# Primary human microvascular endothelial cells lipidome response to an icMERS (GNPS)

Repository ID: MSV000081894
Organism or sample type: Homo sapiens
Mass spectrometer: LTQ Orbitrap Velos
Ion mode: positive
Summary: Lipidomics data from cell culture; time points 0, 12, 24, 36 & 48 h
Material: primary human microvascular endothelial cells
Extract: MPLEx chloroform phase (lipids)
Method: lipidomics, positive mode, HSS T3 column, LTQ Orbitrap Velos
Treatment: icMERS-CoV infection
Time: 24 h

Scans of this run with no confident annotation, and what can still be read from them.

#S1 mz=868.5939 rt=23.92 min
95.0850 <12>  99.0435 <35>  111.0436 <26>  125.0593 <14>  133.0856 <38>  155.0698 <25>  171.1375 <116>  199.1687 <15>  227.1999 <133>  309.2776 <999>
C44H86NO15+; most likely C44H82O15 as [M+NH4]+. No structure assigned.
Peaks:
  m/z 309.2776 C20H37O2+
  m/z 227.1999 C14H27O2+
  m/z 171.1375 C10H19O2+
Candidates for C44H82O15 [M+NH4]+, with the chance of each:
  CCCCCCCCC=CCCCCCCCC(=O)OCCOCCOCCOCCOCCOCCOCCOCCOCCOCCOC(=O)CCCCC(=O)O (in silico), p=0.17
  none of these, p=0.83

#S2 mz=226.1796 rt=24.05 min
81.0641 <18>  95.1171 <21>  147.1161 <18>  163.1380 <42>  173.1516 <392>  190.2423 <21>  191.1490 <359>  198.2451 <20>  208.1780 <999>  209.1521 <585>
The ion is C13H24NO2+. This scan alone may not settle the call. Some main peaks are unassigned, so the spectrum may be mixed.

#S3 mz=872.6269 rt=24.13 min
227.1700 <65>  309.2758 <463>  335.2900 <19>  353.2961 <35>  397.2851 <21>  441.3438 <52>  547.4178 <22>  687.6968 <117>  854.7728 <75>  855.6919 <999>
Best ion formula, uncertain: C44H90NO15+. This scan alone may not settle the call. Some main peaks are unassigned, so the spectrum may be mixed.

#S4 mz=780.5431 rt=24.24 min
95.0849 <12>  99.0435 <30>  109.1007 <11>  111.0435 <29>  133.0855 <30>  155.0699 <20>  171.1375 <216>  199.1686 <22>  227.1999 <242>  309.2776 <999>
C40H78NO13+; most likely C40H74O13 as [M+NH4]+. No structure assigned.
Peaks:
  m/z 309.2776 C20H37O2+
  m/z 227.1999 C14H27O2+
  m/z 171.1375 C10H19O2+
Candidates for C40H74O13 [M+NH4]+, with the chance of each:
  CCCCCCCCC=CCCCCCCCC(=O)OCCOCCOCCOCCOCCOCCOCCOCCOC(=O)CCCCC(=O)O (in silico), p=0.19
  none of these, p=0.81

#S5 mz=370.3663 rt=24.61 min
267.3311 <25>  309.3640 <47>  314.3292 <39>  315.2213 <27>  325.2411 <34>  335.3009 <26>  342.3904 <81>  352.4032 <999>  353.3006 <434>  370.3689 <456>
The ion is C23H48NO2+. This scan alone may not settle the call. Some main peaks are unassigned, so the spectrum may be mixed.

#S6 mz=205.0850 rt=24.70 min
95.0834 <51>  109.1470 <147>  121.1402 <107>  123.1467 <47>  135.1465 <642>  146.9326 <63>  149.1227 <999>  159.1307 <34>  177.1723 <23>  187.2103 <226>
Best ion formula, uncertain: C12H13O3+. This scan alone may not settle the call. Some main peaks are unassigned, so the spectrum may be mixed.

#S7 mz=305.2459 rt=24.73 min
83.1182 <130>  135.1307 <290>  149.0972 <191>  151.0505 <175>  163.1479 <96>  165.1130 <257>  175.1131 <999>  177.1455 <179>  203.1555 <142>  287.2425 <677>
C20H33O2+; most likely C20H32O2 as [M+H]+. No structure assigned. Some main peaks are unassigned, so the spectrum may be mixed.

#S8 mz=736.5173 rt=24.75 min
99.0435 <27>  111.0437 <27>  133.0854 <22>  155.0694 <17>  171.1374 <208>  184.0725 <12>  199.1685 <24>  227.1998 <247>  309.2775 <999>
C38H74NO12+; most likely C38H70O12 as [M+NH4]+. No structure assigned.
Peaks:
  m/z 309.2775 C20H37O2+
  m/z 227.1998 C14H27O2+
  m/z 171.1374 C10H19O2+
Candidates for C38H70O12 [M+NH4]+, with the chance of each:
  CCCCCCCCC=CCCCCCCCC(=O)OCCOCCOCCOCCOCCOCCOCCOC(=O)CCCCC(=O)O (in silico), p=0.20
  none of these, p=0.80

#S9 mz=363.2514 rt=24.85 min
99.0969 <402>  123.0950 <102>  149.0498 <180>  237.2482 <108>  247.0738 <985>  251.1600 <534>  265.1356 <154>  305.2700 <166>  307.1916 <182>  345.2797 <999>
The ion is C22H35O4+. This scan alone may not settle the call.

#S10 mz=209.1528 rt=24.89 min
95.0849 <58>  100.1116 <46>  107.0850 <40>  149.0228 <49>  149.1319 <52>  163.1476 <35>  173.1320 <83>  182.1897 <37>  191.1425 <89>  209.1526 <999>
C13H21O2+; most likely C13H20O2 as [M+H]+. No structure assigned.
Peaks:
  m/z 209.1526 C13H21O2+ (precursor)
  m/z 191.1425 C13H19O+
  m/z 173.1320 C13H17+
  m/z 163.1476 C12H19+
  m/z 149.1319 C11H17+
  m/z 107.0850 C8H11+
  m/z 95.0849 C7H11+

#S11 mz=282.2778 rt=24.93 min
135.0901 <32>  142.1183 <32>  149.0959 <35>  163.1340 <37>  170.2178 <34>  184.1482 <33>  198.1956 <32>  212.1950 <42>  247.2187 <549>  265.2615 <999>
The ion is C18H36NO+. This scan alone may not settle the call. Some main peaks are unassigned, so the spectrum may be mixed.

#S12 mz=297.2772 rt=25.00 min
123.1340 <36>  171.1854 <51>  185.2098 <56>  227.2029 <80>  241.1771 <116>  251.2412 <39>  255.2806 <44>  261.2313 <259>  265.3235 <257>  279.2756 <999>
The ion is C19H37O2+. This scan alone may not settle the call. Some main peaks are unassigned, so the spectrum may be mixed.

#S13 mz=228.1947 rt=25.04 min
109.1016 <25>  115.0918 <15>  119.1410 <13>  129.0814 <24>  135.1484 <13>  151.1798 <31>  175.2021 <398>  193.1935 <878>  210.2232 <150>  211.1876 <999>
Best ion formula, uncertain: C13H26NO2+. This scan alone may not settle the call. Some main peaks are unassigned, so the spectrum may be mixed.

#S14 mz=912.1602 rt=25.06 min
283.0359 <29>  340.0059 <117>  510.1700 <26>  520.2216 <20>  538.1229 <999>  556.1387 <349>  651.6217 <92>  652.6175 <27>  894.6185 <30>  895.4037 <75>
Tentatively 3-Hydroxy-3-methylglutaryl-CoA, CC(O)(CC(=O)O)CC(=O)SCCNC(=O)CCNC(=O)C(O)C(C)(C)COP(=O)(O)OP(=O)(O)OCC1OC(n2cnc3c(N)ncnc32)C(O)C1OP(=O)(O)O (C27H44N7O20P3S, [M+H]+).
Candidates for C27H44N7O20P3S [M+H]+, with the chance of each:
  3-Hydroxy-3-methylglutaryl-CoA, CC(O)(CC(=O)O)CC(=O)SCCNC(=O)CCNC(=O)C(O)C(C)(C)COP(=O)(O)OP(=O)(O)OCC1OC(n2cnc3c(N)ncnc32)C(O)C1OP(=O)(O)O, p=0.66
  none of these, p=0.34

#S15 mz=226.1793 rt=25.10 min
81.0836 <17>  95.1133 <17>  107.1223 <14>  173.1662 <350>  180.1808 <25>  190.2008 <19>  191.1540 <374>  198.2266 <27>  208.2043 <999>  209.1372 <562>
Best ion formula, uncertain: C13H24NO2+. Some main peaks are unassigned, so the spectrum may be mixed.

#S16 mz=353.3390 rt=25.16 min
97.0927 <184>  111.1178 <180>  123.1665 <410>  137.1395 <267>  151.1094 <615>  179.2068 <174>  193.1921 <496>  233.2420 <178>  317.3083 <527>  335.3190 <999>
The ion is C23H45O2+. This scan alone may not settle the call. Some main peaks are unassigned, so the spectrum may be mixed.

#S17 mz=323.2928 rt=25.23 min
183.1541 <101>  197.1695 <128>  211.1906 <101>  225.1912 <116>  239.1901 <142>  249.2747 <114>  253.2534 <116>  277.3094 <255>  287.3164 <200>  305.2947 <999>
The ion is C21H39O2+. This scan alone may not settle the call. Some main peaks are unassigned, so the spectrum may be mixed.

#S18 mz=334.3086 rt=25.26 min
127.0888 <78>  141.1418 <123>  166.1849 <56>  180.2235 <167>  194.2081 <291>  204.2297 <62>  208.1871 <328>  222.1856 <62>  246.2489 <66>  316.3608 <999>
The ion is C22H40NO+. This scan alone may not settle the call. Some main peaks are unassigned, so the spectrum may be mixed.

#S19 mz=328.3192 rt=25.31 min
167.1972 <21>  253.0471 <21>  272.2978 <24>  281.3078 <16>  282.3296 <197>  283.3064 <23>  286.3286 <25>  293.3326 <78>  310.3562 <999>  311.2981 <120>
Best ion formula, uncertain: C20H42NO2+. Some main peaks are unassigned, so the spectrum may be mixed.

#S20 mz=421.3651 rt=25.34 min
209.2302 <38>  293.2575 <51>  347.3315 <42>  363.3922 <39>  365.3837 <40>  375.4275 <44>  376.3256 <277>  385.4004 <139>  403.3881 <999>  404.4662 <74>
The ion is C27H49O3+. This scan alone may not settle the call. Some main peaks are unassigned, so the spectrum may be mixed.

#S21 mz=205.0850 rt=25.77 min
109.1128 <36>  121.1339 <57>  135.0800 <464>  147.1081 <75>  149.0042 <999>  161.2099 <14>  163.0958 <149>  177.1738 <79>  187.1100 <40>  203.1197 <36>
Best ion formula, uncertain: C12H13O3+. This scan alone may not settle the call. Some main peaks are unassigned, so the spectrum may be mixed.

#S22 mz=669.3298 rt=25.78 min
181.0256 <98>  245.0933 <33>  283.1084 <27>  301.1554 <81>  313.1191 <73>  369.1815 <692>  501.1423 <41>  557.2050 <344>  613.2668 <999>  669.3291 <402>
Tentative formulas, best first: C34H55O9P2+ (score 0.11, explains 100%). Neutral losses: C4H8 to 613.2668.

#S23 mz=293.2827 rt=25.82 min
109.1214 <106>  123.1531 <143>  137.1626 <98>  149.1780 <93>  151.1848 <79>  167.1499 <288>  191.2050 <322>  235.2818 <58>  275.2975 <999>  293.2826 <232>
The ion is C20H37O+. This scan alone may not settle the call. Some main peaks are unassigned, so the spectrum may be mixed.

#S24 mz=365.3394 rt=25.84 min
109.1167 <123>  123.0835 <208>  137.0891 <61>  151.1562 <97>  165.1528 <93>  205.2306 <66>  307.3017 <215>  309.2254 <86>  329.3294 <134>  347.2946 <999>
The ion is C24H45O2+. This scan alone may not settle the call. Some main peaks are unassigned, so the spectrum may be mixed.

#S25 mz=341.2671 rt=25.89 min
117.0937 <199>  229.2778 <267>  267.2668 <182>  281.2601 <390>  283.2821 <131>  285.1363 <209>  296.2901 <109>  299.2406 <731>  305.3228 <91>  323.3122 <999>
Best ion formula, uncertain: C20H37O4+. Another ion of the same compound would help confirm this.

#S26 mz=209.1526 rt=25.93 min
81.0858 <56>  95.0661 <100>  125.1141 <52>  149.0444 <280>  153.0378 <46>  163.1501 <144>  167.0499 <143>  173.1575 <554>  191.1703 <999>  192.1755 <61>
The ion is C13H21O2+. This scan alone may not settle the call. Some main peaks are unassigned, so the spectrum may be mixed.

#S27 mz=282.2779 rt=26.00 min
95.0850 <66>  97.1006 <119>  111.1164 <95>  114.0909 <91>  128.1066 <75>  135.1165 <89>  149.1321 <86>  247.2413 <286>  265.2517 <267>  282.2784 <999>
Tentatively the lipid FA 18:1 amide (C18H35NO, [M+H]+).
Peaks:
  m/z 282.2784 C18H36NO+ (precursor)
  m/z 265.2517 C18H33O+
  m/z 247.2413 C18H31+
  m/z 149.1321 C11H17+
  m/z 135.1165 C10H15+
  m/z 128.1066 C7H14NO+
  m/z 114.0909 C6H12NO+
  m/z 111.1164 C8H15+
  m/z 97.1006 C7H13+
  m/z 95.0850 C7H11+

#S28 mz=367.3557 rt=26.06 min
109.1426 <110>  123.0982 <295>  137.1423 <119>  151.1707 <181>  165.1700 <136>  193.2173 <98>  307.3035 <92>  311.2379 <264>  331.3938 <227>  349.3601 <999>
The ion is C24H47O2+. This scan alone may not settle the call. Some main peaks are unassigned, so the spectrum may be mixed.

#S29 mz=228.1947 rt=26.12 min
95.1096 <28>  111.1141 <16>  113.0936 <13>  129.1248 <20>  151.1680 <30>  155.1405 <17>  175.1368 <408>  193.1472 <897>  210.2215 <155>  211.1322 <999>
Best ion formula, uncertain: C13H26NO2+. This scan alone may not settle the call.

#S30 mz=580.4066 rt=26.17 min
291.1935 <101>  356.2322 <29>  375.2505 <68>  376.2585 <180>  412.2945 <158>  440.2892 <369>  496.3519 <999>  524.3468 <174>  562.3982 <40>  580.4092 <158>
Best ion formula, uncertain: C35H54N3O4+.
Peaks:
  m/z 580.4092 C35H54N3O4+ (precursor)
  m/z 524.3468 C31H46N3O4+
  m/z 496.3519 C30H46N3O3+
  m/z 440.2892 C26H38N3O3+
  m/z 412.2945 C25H38N3O2+
  m/z 376.2585 C21H34N3O3+
